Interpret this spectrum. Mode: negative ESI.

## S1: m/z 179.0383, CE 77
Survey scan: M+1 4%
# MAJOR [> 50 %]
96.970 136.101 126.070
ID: Ion formula probably C6H11O4S-. This scan alone may not settle the call. Much of the strong signal is not assigned to this ion. Observed at 16.3 min.

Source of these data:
Sample origin: Escherichia coli
Instrument: Thermo Orbitrap Exploris 240
Strain: clinical isolate
Time: 2 h
Treatment: untreated growth control
Material: bacterial cell pellet
Sample metadata: timepoint: 2h; sample source: E coli bacteria medium supernatant
Title: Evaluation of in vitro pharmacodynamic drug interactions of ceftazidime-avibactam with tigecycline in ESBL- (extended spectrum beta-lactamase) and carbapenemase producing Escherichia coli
